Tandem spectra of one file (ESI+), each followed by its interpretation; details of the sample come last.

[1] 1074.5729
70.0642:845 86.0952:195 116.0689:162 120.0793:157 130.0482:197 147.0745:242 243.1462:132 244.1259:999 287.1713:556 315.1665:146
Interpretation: Low-mass fragments fit 70.0642 C4H8N+. Elutes at 6.4 min.

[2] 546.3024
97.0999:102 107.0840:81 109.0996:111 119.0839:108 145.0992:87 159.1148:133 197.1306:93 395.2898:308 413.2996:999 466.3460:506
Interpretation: Losses from the precursor: SO3 to 466.3460. Elutes at 6.4 min.

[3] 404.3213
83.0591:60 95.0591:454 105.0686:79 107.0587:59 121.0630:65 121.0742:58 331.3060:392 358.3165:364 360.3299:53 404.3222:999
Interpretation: Losses from the precursor: CO2 to 360.3299, CH2O2 to 358.3165. Elutes at 6.4 min.

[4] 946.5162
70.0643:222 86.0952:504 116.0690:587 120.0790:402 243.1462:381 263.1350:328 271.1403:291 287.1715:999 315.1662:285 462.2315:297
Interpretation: Low-mass fragments fit 70.0643 C4H8N+. Elutes at 6.4 min.

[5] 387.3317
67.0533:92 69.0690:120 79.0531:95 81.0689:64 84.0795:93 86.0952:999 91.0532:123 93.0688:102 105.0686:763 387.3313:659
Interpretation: Low-mass fragments fit 81.0689 C6H9+, 69.0690 C5H9+, 67.0533 C5H7+. Elutes at 6.4 min.

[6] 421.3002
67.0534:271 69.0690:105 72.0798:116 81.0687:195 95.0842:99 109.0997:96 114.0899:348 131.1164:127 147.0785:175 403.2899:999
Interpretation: Losses from the precursor: H2O to 403.2899. Low-mass fragments fit 69.0690 C5H9+, 67.0534 C5H7+. Elutes at 6.4 min.

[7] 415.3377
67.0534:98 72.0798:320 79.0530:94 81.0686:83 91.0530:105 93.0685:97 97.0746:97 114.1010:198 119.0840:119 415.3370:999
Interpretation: Low-mass fragments fit 72.0798 C4H10N+, 67.0534 C5H7+. Elutes at 6.5 min.

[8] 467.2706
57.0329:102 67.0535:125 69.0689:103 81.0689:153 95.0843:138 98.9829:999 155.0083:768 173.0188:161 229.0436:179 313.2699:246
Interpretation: Low-mass fragments fit 81.0689 C6H9+, 67.0535 C5H7+, 57.0329 C3H5O+. Elutes at 6.5 min.

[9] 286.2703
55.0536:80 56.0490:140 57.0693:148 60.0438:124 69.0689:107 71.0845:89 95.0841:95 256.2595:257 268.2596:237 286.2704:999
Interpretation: Losses from the precursor: H2O to 268.2596, CH2O to 256.2595. Low-mass fragments fit 69.0689 C5H9+, 60.0438 C2H6NO+, 57.0693 C4H9+, 56.0490 C3H6N+, 55.0536 C4H7+. Elutes at 6.5 min.

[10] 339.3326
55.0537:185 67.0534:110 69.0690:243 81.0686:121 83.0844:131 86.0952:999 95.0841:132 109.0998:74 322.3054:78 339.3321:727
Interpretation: Low-mass fragments fit 69.0690 C5H9+, 67.0534 C5H7+, 55.0537 C4H7+. Elutes at 6.5 min.

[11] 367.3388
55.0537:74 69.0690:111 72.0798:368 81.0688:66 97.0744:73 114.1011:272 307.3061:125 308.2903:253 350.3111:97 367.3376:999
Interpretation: Losses from the precursor: NH3 to 350.3111. Low-mass fragments fit 72.0798 C4H10N+, 69.0690 C5H9+, 55.0537 C4H7+. Elutes at 6.5 min.

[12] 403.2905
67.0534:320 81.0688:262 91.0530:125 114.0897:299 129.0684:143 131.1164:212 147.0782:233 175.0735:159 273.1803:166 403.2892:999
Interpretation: Low-mass fragments fit 67.0534 C5H7+. Elutes at 6.5 min.

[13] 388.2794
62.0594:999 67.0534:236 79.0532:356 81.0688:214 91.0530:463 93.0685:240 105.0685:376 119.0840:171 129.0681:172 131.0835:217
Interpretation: Low-mass fragments fit 67.0534 C5H7+, 62.0594 C2H8NO+. Elutes at 6.5 min.

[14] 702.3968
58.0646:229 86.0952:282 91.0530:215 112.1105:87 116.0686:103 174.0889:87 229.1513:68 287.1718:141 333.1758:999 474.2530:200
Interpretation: Low-mass fragments fit 58.0646 C3H8N+. Elutes at 6.5 min.

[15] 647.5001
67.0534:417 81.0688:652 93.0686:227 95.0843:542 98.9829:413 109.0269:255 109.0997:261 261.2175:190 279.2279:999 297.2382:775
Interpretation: Low-mass fragments fit 67.0534 C5H7+. Elutes at 6.6 min.

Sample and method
Organism or sample type: Mus musculus
Instrument: Q Exactive
Material: feces
Method: Q Exactive
Strain: C57BL/6J
Study: Hyperglycemic Gut Antibiotic Resilience
